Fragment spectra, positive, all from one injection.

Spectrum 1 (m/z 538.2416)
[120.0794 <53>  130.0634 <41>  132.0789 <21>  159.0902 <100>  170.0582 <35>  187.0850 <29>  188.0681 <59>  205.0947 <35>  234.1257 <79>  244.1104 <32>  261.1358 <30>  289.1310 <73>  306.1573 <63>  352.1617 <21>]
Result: [M+H]+ of C31H31N5O4; a weak lead is NC(Cc1c[nH]c2ccccc12)C(=O)NC(Cc1ccccc1)C(=O)NC(Cc1c[nH]c2ccccc12)C(=O)O or something close to it. Estimated probability 0.51. Retention time: 4.2 min.
Chance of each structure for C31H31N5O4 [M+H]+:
- NC(Cc1c[nH]c2ccccc12)C(=O)NC(Cc1ccccc1)C(=O)NC(Cc1c[nH]c2ccccc12)C(=O)O: 0.51
- Phe-Trp-Trp, NC(Cc1ccccc1)C(=O)NC(Cc1c[nH]c2ccccc12)C(=O)NC(Cc1c[nH]c2ccccc12)C(=O)O: 0.13
- other: 0.36
Annotated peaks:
- 352.1617: C20H22N3O3+
- 306.1573: C19H20N3O+
- 289.1310: C19H17N2O+
- 261.1358: C18H17N2+
- 244.1104: C18H14N+
- 234.1257: C17H16N+
- 205.0947: C11H13N2O2+
- 187.0850: C11H11N2O+
- 170.0582: C11H8NO+
- 159.0902: C10H11N2+
- 132.0789: C9H10N+
- 130.0634: C9H8N+

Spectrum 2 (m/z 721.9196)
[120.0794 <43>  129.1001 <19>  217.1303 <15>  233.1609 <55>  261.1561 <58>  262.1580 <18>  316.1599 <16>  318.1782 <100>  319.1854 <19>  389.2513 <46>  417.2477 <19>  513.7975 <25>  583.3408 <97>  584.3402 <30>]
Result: No confident formula. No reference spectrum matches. Retention time: 4.3 min.

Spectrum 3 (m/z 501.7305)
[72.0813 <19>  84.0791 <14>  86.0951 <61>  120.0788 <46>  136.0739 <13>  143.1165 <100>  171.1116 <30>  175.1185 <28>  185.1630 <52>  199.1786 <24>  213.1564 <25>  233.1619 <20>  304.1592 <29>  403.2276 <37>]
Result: Fragments with one fitting formula: 86.0951 C5H12N+, 84.0791 C5H10N+, 72.0813 C4H10N+. No confident formula. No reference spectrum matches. Retention time: 4.3 min.

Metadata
Organism: Mus musculus
Acquired on: maXis
Treatment: Salmonella infection
Extract: 50% methanol
Method: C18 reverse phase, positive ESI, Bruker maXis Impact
Sex: female
Time: day 15
Health: unhealthy (Salmonella infected)
Material: feces
Title: SEED - Mouse Fecal Samples
Tags: mouse, fecal, CMI, SEED
MassIVE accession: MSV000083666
